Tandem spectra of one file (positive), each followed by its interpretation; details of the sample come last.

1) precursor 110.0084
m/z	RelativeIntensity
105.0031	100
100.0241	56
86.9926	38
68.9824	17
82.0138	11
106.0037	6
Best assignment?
Likely magnesium adduct ion: MgC3H4NO2+. Retention time: 14 s.

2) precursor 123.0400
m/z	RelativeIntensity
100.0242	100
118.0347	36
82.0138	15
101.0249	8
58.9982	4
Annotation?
Likely magnesium adduct ion: MgC4H7N2O+. Retention time: 15 s.

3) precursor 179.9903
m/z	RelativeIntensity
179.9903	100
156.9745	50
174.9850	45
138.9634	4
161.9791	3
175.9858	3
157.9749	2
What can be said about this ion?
Reads as inorganic or metal-containing ion. Retention time: 15 s.

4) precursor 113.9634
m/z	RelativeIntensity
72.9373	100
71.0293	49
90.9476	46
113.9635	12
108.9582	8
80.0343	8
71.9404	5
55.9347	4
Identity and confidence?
Likely iron adduct ion: FeC2H4NO+. Retention time: 15 s.

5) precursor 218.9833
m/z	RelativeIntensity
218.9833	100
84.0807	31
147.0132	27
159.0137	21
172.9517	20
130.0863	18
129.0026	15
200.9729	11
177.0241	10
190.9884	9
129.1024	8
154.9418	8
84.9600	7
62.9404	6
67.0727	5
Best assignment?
Ion formula probably C7H4N2NaO3S+. This spectrum alone may not be enough to confirm it. Some main peaks are unassigned, so the spectrum may be mixed. Retention time: 15 s.

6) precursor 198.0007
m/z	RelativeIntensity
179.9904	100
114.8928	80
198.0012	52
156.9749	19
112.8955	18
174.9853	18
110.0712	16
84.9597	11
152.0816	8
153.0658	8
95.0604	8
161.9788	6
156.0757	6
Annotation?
Ion formula probably C5H5NNaO6+. Retention time: 16 s.

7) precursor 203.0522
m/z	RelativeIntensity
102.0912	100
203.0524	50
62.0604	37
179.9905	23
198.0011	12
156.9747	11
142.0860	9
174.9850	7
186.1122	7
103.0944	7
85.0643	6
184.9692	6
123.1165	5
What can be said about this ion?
Ion formula probably C6H12NaO6+. Retention time: 16 s.

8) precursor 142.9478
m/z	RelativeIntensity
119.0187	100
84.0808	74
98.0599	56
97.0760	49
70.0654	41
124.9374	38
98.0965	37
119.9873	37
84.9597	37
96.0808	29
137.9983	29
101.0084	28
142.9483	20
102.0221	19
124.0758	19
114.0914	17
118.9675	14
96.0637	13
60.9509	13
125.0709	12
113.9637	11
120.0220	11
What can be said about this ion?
Precursor loses H2O to 124.9374. Retention time: 16 s.

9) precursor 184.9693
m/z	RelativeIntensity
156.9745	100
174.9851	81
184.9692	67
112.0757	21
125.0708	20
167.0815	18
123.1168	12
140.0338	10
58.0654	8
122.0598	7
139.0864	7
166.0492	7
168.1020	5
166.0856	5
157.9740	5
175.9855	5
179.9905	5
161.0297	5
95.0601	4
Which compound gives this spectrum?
Reads as inorganic or metal-containing ion. This scan alone may not settle the call. Retention time: 16 s.

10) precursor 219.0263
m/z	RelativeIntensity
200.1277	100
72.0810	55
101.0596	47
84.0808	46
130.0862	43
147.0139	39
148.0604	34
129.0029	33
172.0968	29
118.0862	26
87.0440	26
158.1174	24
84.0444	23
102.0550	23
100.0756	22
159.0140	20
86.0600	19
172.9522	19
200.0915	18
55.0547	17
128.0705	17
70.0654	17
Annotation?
Fragments with one fitting formula: 102.0550 C4H8NO2+, 86.0600 C4H8NO+, 84.0444 C4H6NO+, 70.0654 C4H8N+. Possible markers: 84.0444 (glutamate or glutamine fragment), 70.0654 (proline immonium). Retention time: 17 s.

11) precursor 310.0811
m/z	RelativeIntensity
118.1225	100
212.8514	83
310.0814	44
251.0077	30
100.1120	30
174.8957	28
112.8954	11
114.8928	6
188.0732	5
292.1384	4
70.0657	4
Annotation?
Precursor loses C3H9N to 251.0077. Fragments with one fitting formula: 118.1225 C6H16NO+, 100.1120 C6H14N+. Retention time: 17 s.

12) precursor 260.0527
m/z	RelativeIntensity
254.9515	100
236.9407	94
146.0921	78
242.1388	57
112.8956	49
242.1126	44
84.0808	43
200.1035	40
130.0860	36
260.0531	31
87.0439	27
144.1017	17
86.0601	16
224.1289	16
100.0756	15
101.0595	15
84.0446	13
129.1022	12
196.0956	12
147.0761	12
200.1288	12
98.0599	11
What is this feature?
Ion formula probably C8H15KNO6+. Another ion of the same compound would help confirm this. Retention time: 18 s.

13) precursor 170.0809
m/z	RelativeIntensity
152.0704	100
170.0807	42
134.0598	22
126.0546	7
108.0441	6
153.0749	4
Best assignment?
[M+H]+ of C8H11NO3, probably pyridoxine, Cc1ncc(CO)c(CO)c1O. Retention time: 19 s.
Structure candidates for C8H11NO3 [M+H]+, most likely first: pyridoxine, Cc1ncc(CO)c(CO)c1O: 0.80 | other: 0.20
Assigned peaks: 108.0441: C6H6NO+ (loss of C2H6O2) | 126.0546: C6H8NO2+ (loss of C2H4O) | 134.0598: C8H8NO+ (loss of 2 H2O) | 152.0704: C8H10NO2+ (loss of H2O) | 170.0807: precursor

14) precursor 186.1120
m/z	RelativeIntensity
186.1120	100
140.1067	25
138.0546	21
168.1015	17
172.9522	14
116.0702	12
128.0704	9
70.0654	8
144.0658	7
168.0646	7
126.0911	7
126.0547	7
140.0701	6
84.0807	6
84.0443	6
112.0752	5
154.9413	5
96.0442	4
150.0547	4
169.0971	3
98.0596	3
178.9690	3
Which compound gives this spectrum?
Likely formula C9H15NO3 ([M+H]+, ion C9H16NO3+). Retention time: 20 s.
Assigned peaks: 70.0654: C4H8N+ | 84.0443: C4H6NO+ | 84.0807: C5H10N+ | 96.0442: C5H6NO+ (loss of C4H10O2) | 98.0596: C5H8NO+ (loss of C4H8O2) | 112.0752: C6H10NO+ (loss of C3H6O2) | 116.0702: C5H10NO2+ (loss of C4H6O) | 126.0547: C6H8NO2+ (loss of C3H8O) | 126.0911: C7H12NO+ (loss of C2H4O2) | 128.0704: C6H10NO2+ (loss of C3H6O) | 138.0546: C7H8NO2+ (loss of C2H8O) | 140.0701: C7H10NO2+ (loss of C2H6O) | 140.1067: C8H14NO+ (loss of CH2O2) | 144.0658: C6H10NO3+ (loss of C3H6) | 168.1015: C9H14NO2+ (loss of H2O) | 186.1120: precursor

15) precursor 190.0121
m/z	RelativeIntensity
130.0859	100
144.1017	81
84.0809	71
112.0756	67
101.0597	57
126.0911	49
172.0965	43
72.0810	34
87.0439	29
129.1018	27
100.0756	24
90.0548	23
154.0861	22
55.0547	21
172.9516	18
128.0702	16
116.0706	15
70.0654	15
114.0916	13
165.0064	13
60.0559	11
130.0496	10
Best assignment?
Unassigned. Retention time: 20 s.

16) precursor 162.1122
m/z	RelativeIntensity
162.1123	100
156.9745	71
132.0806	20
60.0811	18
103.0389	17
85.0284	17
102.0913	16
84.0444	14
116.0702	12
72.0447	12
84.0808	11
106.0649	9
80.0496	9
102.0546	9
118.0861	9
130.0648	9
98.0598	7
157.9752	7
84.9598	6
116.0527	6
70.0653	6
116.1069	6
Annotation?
Ion formula C7H16NO3+; adduct and structure open. Retention time: 20 s.
Assigned peaks: 60.0811: C3H10N+ | 70.0653: C4H8N+ (loss of C3H8O3) | 72.0447: C3H6NO+ (loss of C4H10O2) | 80.0496: C5H6N+ (loss of C2H10O3) | 84.0444: C4H6NO+ (loss of C3H10O2) | 84.0808: C5H10N+ (loss of C2H6O3) | 85.0284: C4H5O2+ (loss of C3H11NO) | 98.0598: C5H8NO+ (loss of C2H8O2) | 102.0546: C4H8NO2+ (loss of C3H8O) | 102.0913: C5H12NO+ (loss of C2H4O2) | 103.0389: C4H7O3+ (loss of C3H9N) | 116.0702: C5H10NO2+ (loss of C2H6O) | 116.1069: C6H14NO+ (loss of CH2O2) | 118.0861: C5H12NO2+ (loss of C2H4O) | 162.1123: precursor

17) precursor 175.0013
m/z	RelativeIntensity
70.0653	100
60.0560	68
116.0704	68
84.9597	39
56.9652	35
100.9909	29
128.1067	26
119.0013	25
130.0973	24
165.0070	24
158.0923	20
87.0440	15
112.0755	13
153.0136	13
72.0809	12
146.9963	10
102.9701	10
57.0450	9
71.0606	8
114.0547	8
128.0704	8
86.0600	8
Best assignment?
Not annotated. Retention time: 21 s.

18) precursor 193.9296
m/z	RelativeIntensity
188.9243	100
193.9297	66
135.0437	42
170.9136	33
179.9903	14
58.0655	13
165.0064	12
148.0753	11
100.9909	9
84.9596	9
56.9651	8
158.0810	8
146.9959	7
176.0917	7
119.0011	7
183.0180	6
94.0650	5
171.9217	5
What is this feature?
Reads as inorganic or metal-containing ion. Retention time: 21 s.

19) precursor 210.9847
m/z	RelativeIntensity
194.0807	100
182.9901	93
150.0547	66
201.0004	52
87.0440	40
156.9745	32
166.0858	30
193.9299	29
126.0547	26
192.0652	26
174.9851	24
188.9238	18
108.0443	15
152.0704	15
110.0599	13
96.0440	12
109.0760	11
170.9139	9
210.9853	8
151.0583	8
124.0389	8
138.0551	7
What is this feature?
Precursor loses CO to 182.9901. Retention time: 21 s.

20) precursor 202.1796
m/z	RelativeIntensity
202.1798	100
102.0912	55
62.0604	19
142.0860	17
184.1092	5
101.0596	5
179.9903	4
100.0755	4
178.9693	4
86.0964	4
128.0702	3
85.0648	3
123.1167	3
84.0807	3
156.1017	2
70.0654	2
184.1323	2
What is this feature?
[M+H]+ of C11H23NO2; a weak lead is 4-Hydroxy-1-(2-hydroxyethyl)-2,2,6,6-tetramethylpiperidine, CC1(C)CC(O)CC(C)(C)N1CCO or something close to it. Retention time: 21 s.
Structure candidates for C11H23NO2 [M+H]+, most likely first: 4-Hydroxy-1-(2-hydroxyethyl)-2,2,6,6-tetramethylpiperidine, CC1(C)CC(O)CC(C)(C)N1CCO: 0.43 | 1-(2-hydroxyethyl)-2,2,5,5-tetramethylpiperidin-4-ol, CC1(C)CN(CCO)C(C)(C)CC1O: 0.07 | 2,2-diethyl-1-hydroxy-6,6-dimethylpiperidin-4-ol, CCC1(CC)CC(O)CC(C)(C)N1O: 0.03 | 1-hydroxy-2,2,6-trimethyl-6-propylpiperidin-4-ol, CCCC1(C)CC(O)CC(C)(C)N1O: 0.03 | other: 0.44
Assigned peaks: 62.0604: C2H8NO+ | 70.0654: C4H8N+ | 84.0807: C5H10N+ | 85.0648: C5H9O+ | 86.0964: C5H12N+ | 100.0755: C5H10NO+ | 101.0596: C5H9O2+ | 102.0912: C5H12NO+ | 123.1167: C9H15+ (loss of C2H9NO2) | 202.1798: precursor

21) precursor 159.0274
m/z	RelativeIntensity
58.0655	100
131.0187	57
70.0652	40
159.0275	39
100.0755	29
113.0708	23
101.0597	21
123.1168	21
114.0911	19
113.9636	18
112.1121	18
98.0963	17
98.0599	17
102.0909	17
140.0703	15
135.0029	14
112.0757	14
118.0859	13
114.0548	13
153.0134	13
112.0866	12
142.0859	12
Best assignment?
Ion formula C5H4N4NaO+; adduct and structure open. Another ion of the same compound would help confirm this. Retention time: 22 s.

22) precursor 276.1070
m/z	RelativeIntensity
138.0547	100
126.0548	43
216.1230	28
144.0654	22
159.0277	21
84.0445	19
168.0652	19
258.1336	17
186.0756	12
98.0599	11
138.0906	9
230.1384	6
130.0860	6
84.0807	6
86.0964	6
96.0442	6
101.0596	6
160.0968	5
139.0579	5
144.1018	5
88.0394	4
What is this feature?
Tentatively N-Acetylmuramic Acid, CC(=O)NC1C(O)OC(CO)C(O)C1OC(C)C(=O)O (C11H19NO8, [M+H-H2O]+). Retention time: 23 s.
Structure candidates, most likely first: N-Acetylmuramic Acid, CC(=O)NC1C(O)OC(CO)C(O)C1OC(C)C(=O)O as [M+H-H2O]+: 0.70 | CC(O)=NC1C2OCC(O2)C(O)C1OC(C)C(=O)O as [M+H]+: 0.17 | other: 0.13
Assigned peaks: 84.0445: C4H6NO+ | 84.0807: C5H10N+ | 86.0964: C5H12N+ | 88.0394: C3H6NO2+ | 96.0442: C5H6NO+ | 98.0599: C5H8NO+ | 101.0596: C5H9O2+ | 126.0548: C6H8NO2+ | 130.0860: C6H12NO2+ | 138.0547: C7H8NO2+ | 138.0906: C8H12NO+ | 144.0654: C6H10NO3+ | 144.1018: C7H14NO2+ | 159.0277: C6H7O5+ | 160.0968: C7H14NO3+ | 168.0652: C8H10NO3+ | 186.0756: C8H12NO4+ (loss of C3H6O3)

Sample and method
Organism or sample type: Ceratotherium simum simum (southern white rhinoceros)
Mass spectrometer: Q Exactive
Sex: female
Material: feces
Setting: zoo
Method: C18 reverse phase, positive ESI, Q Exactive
Latitude and longitude as deposited: 32.88 N, 117.23 W
Health: healthy
Extract: methanol-water (1:1)
Study: SD Zoo - Rhino fecal samples 2019
Repository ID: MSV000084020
